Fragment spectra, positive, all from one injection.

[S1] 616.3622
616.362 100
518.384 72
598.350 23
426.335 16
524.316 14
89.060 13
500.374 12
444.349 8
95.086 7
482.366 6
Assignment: Ranked ion formulas (unconfirmed): C31H55NO9P+, score 0.65. If right, neutral C31H54NO9P, [M+H]+. Assuming C31H55NO9P+: fragment formulas: 598.350 C31H53NO8P+, 524.316 C28H47NO6P+, 518.384 C31H52NO5+, 444.349 C28H46NO3+, 426.335 C21H49NO5P+, 95.086 C7H11+. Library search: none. Elutes at 11.0 min.

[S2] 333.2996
89.060 100
151.097 51 C6H15O4+
133.086 14
85.102 11 C6H13+
107.070 7 C4H11O3+
133.101 6 C10H13+
95.086 6 C7H11+
301.215 6
157.101 5
269.155 4
Assignment: Tentatively 2-[2-(2-tridecoxyethoxy)ethoxy]ethanol, CCCCCCCCCCCCCOCCOCCOCCO or a related isomer (C19H40O4, [M+H]+). Estimated probability 0.51. Elutes at 11.1 min.
Chance of each structure for C19H40O4 [M+H]+: 2-[2-(2-tridecoxyethoxy)ethoxy]ethanol, CCCCCCCCCCCCCOCCOCCOCCO (0.18) | none of these (0.82)

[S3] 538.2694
471.207 100 C24H31N4O4S+
95.050 44 C6H7O+
281.175 37 C16H25O4+
283.283 31
489.217 28 C24H33N4O5S+
169.087 26 C9H13O3+
133.101 26 C10H13+
282.276 23
109.102 21 C8H13+
435.230 21 C18H35N4O6S+
Assignment: Best ion formula, uncertain: C25H40N5O6S+. The call may need more than this one scan. Estimated probability 0.63. Elutes at 11.1 min.

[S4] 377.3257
89.060 100
133.086 44
195.123 41 C8H19O5+
85.102 14 C6H13+
177.112 7
107.071 6 C4H11O3+
109.102 6 C8H13+
81.070 6 C6H9+
133.101 6 C10H13+
105.069 5 C8H9+
Assignment: Tentatively 2-[2-[2-(2-tridecoxyethoxy)ethoxy]ethoxy]ethanol, CCCCCCCCCCCCCOCCOCCOCCOCCO or a related isomer (C21H44O5, [M+H]+). Estimated probability 0.60. Elutes at 11.1 min.
Chance of each structure for C21H44O5 [M+H]+: 2-[2-[2-(2-tridecoxyethoxy)ethoxy]ethoxy]ethanol, CCCCCCCCCCCCCOCCOCCOCCOCCO (0.60) | none of these (0.40)

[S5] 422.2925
89.060 100
149.023 45
377.327 41
133.086 37
195.123 28 C8H19O5+
171.138 26 C10H19O2+
235.206 25
172.142 21
217.195 19 C16H25+
173.145 17
Assignment: Best ion formula, uncertain: C21H44NO5S+. A better scan would help confirm this. Estimated probability 0.74. Elutes at 11.1 min.

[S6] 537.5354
282.279 100 C18H36NO+
281.295 31 C18H37N2+
299.306 19 C18H39N2O+
537.536 6 C34H69N2O2+ precursor
285.009 4
91.058 4
355.071 4
225.043 2
299.063 2
268.978 1
Assignment: Likely N-[2-(hexadecanoylamino)ethyl]hexadecanamide, CCCCCCCCCCCCCCCC(=O)NCCNC(=O)CCCCCCCCCCCCCCC or a close isomer (C34H68N2O2, [M+H]+). Estimated probability 0.72. Elutes at 11.1 min.
Chance of each structure for C34H68N2O2 [M+H]+: N-[2-(hexadecanoylamino)ethyl]hexadecanamide, CCCCCCCCCCCCCCCC(=O)NCCNC(=O)CCCCCCCCCCCCCCC (0.72) | 2-hexyl-N-[2-(2-hexyldecanoylamino)ethyl]decanamide, CCCCCCCCC(CCCCCC)C(=O)NCCNC(=O)C(CCCCCC)CCCCCCCC (0.04) | none of these (0.24)

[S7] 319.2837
89.060 100
151.097 33 C6H15O4+
283.283 23
133.086 19
85.102 18 C6H13+
248.246 16
81.070 13 C6H9+
109.102 12 C8H13+
97.102 11 C7H13+
95.086 9 C7H11+
Assignment: Likely Triethylene Glycol Monododecyl Ether, CCCCCCCCCCCCOCCOCCOCCO or a close isomer (C18H38O4, [M+H]+). Estimated probability 0.76. Elutes at 11.2 min.
Chance of each structure for C18H38O4 [M+H]+: Triethylene Glycol Monododecyl Ether, CCCCCCCCCCCCOCCOCCOCCO (0.76) | none of these (0.24)

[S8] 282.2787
282.279 100 C18H36NO+ precursor
97.102 54 C7H13+
83.086 51 C6H11+
247.242 45 C18H31+
95.086 37 C7H11+
265.253 35 C18H33O+
81.070 33 C6H9+
135.117 33 C10H15+
121.101 26 C9H13+
149.133 24 C11H17+
Assignment: Tentatively the lipid FA 18:1 amide (C18H35NO, [M+H]+). Estimated probability 0.52. Elutes at 11.2 min.

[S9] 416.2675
89.060 100 C4H9O2+
151.097 94 C6H15O4+
319.284 89 C18H39O4+
133.086 38 C6H13O3+
85.102 15 C6H13+
257.248 6 C16H33O2+
107.071 5 C4H11O3+
111.117 2
83.086 2
97.102 2
Assignment: Likely 2-[2-(2-dodecoxyethoxy)ethoxy]ethyl hydrogen sulfate, CCCCCCCCCCCCOCCOCCOCCOS(=O)(=O)O or a close isomer (C18H38O7S, [M+NH4]+). Estimated probability 0.70. Elutes at 11.2 min.
Chance of each structure for C18H38O7S [M+NH4]+: 2-[2-(2-dodecoxyethoxy)ethoxy]ethyl hydrogen sulfate, CCCCCCCCCCCCOCCOCCOCCOS(=O)(=O)O (0.70) | none of these (0.30)

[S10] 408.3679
89.060 100
195.123 80 C8H19O5+
133.086 57
177.112 10
85.102 10 C6H13+
151.097 9 C6H15O4+
107.071 7 C4H11O3+
391.341 6
95.086 3
81.071 2
Assignment: Tentatively 2-[2-[2-(2-tetradecoxyethoxy)ethoxy]ethoxy]ethanol, CCCCCCCCCCCCCCOCCOCCOCCOCCO or a related isomer (C22H46O5, [M+NH4]+). Estimated probability 0.64. Elutes at 11.2 min.
Chance of each structure for C22H46O5 [M+NH4]+: 2-[2-[2-(2-tetradecoxyethoxy)ethoxy]ethoxy]ethanol, CCCCCCCCCCCCCCOCCOCCOCCOCCO (0.64) | none of these (0.36)

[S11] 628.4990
89.060 100 C4H9O2+
133.086 57 C6H13O3+
85.102 21 C6H13+
177.113 17 C8H17O4+
93.071 11 C7H9+
133.101 8 C10H13+
97.064 7 C6H9O+
213.127 7 C15H17O+
207.138 7 C13H19O2+
95.086 7 C7H11+
Assignment: Tentatively CCCCCCCCCCCCCCOCCOCCOCCOCCOCCOCCOCCOCCOCCO or a related isomer (C32H66O10, [M+NH4]+). Estimated probability 0.65. Elutes at 11.3 min.
Chance of each structure for C32H66O10 [M+NH4]+: CCCCCCCCCCCCCCOCCOCCOCCOCCOCCOCCOCCOCCOCCO (0.65) | none of these (0.35)

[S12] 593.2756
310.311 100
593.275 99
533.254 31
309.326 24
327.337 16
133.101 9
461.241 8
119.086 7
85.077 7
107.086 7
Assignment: Best ion formula, uncertain: C35H37N4O5+. A better scan would help confirm this. Much of the strong signal is not assigned to this ion. Elutes at 11.3 min.

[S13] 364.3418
151.097 100 C6H15O4+
89.060 84
133.086 17
332.266 13
85.102 11 C6H13+
107.071 5 C4H11O3+
282.279 3
107.086 3
123.117 2
303.020 2
Assignment: Tentatively 2-[2-(2-tetradecoxyethoxy)ethoxy]ethanol, CCCCCCCCCCCCCCOCCOCCOCCO or a related isomer (C20H42O4, [M+NH4]+). Estimated probability 0.59. Elutes at 11.3 min.
Chance of each structure for C20H42O4 [M+NH4]+: 2-[2-(2-tetradecoxyethoxy)ethoxy]ethanol, CCCCCCCCCCCCCCOCCOCCOCCO (0.59) | none of these (0.41)

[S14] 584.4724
89.060 100 C4H9O2+
133.086 59 C6H13O3+
177.112 13 C8H17O4+
85.102 10 C6H13+
117.092 9 C6H13O2+
83.086 8 C6H11+
95.086 8 C7H11+
371.228 7 C16H35O9+
155.184 6
145.102 5 C11H13+
Assignment: Tentatively CCCCCCCCCCCCCCOCCOCCOCCOCCOCCOCCOCCOCCO or a related isomer (C30H62O9, [M+NH4]+). Estimated probability 0.57. Elutes at 11.3 min.
Chance of each structure for C30H62O9 [M+NH4]+: CCCCCCCCCCCCCCOCCOCCOCCOCCOCCOCCOCCOCCO (0.57) | none of these (0.43)

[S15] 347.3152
89.060 100
151.097 26 C6H15O4+
133.086 17
85.102 16 C6H13+
107.071 5 C4H11O3+
97.102 2
83.086 2
111.117 1
Assignment: Likely 2-[2-(2-tetradecoxyethoxy)ethoxy]ethanol, CCCCCCCCCCCCCCOCCOCCOCCO or a close isomer (C20H42O4, [M+H]+). Estimated probability 0.72. Elutes at 11.3 min.
Chance of each structure for C20H42O4 [M+H]+: 2-[2-(2-tetradecoxyethoxy)ethoxy]ethanol, CCCCCCCCCCCCCCOCCOCCOCCO (0.72) | none of these (0.28)

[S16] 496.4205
89.060 100
133.086 49
85.102 19 C6H13+
479.394 17 C26H55O7+
177.112 12
283.175 12 C12H27O7+
285.279 6
83.086 5 C6H11+
97.102 4
195.123 3
Assignment: Tentatively 3,6,9,12,15,18-Hexaoxadotriacontan-1-ol, CCCCCCCCCCCCCCOCCOCCOCCOCCOCCOCCO or a related isomer (C26H54O7, [M+NH4]+). Estimated probability 0.59. Elutes at 11.3 min.
Chance of each structure for C26H54O7 [M+NH4]+: 3,6,9,12,15,18-Hexaoxadotriacontan-1-ol, CCCCCCCCCCCCCCOCCOCCOCCOCCOCCOCCO (0.59) | none of these (0.41)

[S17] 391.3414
89.060 100
149.023 42
133.086 39
195.123 22 C8H19O5+
85.102 18 C6H13+
151.097 8 C6H15O4+
107.071 7 C4H11O3+
177.113 7
391.342 6 C22H47O5+ precursor
97.102 4
Assignment: Likely 2-[2-[2-(2-tetradecoxyethoxy)ethoxy]ethoxy]ethanol, CCCCCCCCCCCCCCOCCOCCOCCOCCO or a close isomer (C22H46O5, [M+H]+). Estimated probability 0.71. Elutes at 11.3 min.
Chance of each structure for C22H46O5 [M+H]+: 2-[2-[2-(2-tetradecoxyethoxy)ethoxy]ethoxy]ethanol, CCCCCCCCCCCCCCOCCOCCOCCOCCO (0.71) | none of these (0.29)

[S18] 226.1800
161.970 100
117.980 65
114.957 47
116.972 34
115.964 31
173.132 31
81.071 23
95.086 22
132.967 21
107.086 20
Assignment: Best ion formula, uncertain: C13H24NO2+. A better scan would help confirm this. Much of the strong signal is not assigned to this ion. Elutes at 11.3 min.

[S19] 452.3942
89.060 100
133.086 59
435.369 28 C24H51O6+
239.149 22 C10H23O6+
85.102 15 C6H13+
177.112 11
97.102 6 C7H13+
285.279 5
83.086 5 C6H11+
111.117 3
Assignment: Tentatively CCCCCCCCCCCCCCOCCOCCOCCOCCOCCO or a related isomer (C24H50O6, [M+NH4]+). Estimated probability 0.54. Elutes at 11.3 min.
Chance of each structure for C24H50O6 [M+NH4]+: CCCCCCCCCCCCCCOCCOCCOCCOCCOCCO (0.54) | none of these (0.46)

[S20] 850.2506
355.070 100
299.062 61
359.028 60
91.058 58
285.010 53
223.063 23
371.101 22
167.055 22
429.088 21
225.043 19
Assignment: Reads as siloxane background ion. Estimated probability 0.95. Elutes at 11.3 min.

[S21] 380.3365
89.060 100
133.086 37
363.310 35 C20H43O5+
195.123 29 C8H19O5+
85.102 16 C6H13+
177.113 8
107.071 5 C4H11O3+
151.096 4
257.248 3
97.101 2
Assignment: Likely 3,6,9,12-Tetraoxatetracosan-1-ol, CCCCCCCCCCCCOCCOCCOCCOCCO or a close isomer (C20H42O5, [M+NH4]+). Estimated probability 0.83. Elutes at 11.3 min.
Chance of each structure for C20H42O5 [M+NH4]+: 3,6,9,12-Tetraoxatetracosan-1-ol, CCCCCCCCCCCCOCCOCCOCCOCCO (0.83) | 2-[2-[2-[2-(3-methylundecoxy)ethoxy]ethoxy]ethoxy]ethanol, CCCCCCCCC(C)CCOCCOCCOCCOCCO (0.06) | none of these (0.11)

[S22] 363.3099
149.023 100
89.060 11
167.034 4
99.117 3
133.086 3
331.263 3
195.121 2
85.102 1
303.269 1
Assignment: Likely formula C20H42O5 ([M+H]+, ion C20H43O5+). Elutes at 11.3 min.

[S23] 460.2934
89.060 100 C4H9O2+
363.310 88 C20H43O5+
133.086 46 C6H13O3+
195.123 38 C8H19O5+
85.102 15 C6H13+
177.112 9 C8H17O4+
151.096 6 C6H15O4+
257.247 5 C16H33O2+
107.071 5 C4H11O3+
97.102 3
Assignment: Likely CCCCCCCCCCCCOCCOCCOCCOCCOS(=O)(=O)O or a close isomer (C20H42O8S, [M+NH4]+). Estimated probability 0.75. Elutes at 11.4 min.
Chance of each structure for C20H42O8S [M+NH4]+: CCCCCCCCCCCCOCCOCCOCCOCCOS(=O)(=O)O (0.75) | none of these (0.25)

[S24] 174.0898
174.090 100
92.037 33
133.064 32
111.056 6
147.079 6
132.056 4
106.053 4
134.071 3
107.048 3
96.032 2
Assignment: Precursor loses HCN to 147.079. Small ions: 134.071 C7H8N3+, 132.056 C7H6N3+. No formula scored well. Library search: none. Elutes at 11.4 min.

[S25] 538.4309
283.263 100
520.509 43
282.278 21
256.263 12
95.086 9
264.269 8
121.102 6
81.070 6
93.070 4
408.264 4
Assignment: Best ion formula, uncertain: C28H60NO8+. Another ion of the same compound would help confirm this. Elutes at 11.4 min.

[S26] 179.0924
137.082 100 C6H9N4+
95.061 30 C5H7N2+
179.093 21 C8H11N4O+ precursor
138.103 16
162.102 13
136.087 12 C7H10N3+
81.046 9 C4H5N2+
97.077 9 C5H9N2+
110.072 8 C5H8N3+
111.092 7 C6H11N2+
Assignment: Likely formula C8H10N4O ([M+H]+, ion C8H11N4O+). Estimated probability 0.81. Elutes at 11.4 min.

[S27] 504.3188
407.337 100 C22H47O6+
89.060 92 C4H9O2+
133.086 57 C6H13O3+
239.149 27 C10H23O6+
85.102 15 C6H13+
177.112 11 C8H17O4+
257.247 8 C16H33O2+
151.096 5 C6H15O4+
301.274 4
195.122 4
Assignment: Likely C12-alkyl-5-ethoxy-sulfate, CCCCCCCCCCCCOCCOCCOCCOCCOCCOS(=O)(=O)O or a close isomer (C22H46O9S, [M+NH4]+). Estimated probability 0.74. Elutes at 11.4 min.
Chance of each structure for C22H46O9S [M+NH4]+: C12-alkyl-5-ethoxy-sulfate, CCCCCCCCCCCCOCCOCCOCCOCCOCCOS(=O)(=O)O (0.74) | none of these (0.26)

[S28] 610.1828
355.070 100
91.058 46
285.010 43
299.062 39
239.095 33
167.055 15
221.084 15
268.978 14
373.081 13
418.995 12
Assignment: Reads as siloxane background ion. Estimated probability 0.95. Elutes at 11.4 min.

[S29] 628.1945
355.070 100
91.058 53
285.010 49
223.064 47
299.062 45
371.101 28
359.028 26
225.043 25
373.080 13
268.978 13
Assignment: Reads as siloxane background ion. Estimated probability 0.95. Elutes at 11.5 min.

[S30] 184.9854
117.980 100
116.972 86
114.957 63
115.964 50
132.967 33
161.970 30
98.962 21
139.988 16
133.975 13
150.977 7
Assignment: Reads as inorganic or metal-containing ion. Estimated probability 0.80. Elutes at 11.5 min.

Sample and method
Source given for the study: environmental samples
MS platform: Q Exactive
Preparation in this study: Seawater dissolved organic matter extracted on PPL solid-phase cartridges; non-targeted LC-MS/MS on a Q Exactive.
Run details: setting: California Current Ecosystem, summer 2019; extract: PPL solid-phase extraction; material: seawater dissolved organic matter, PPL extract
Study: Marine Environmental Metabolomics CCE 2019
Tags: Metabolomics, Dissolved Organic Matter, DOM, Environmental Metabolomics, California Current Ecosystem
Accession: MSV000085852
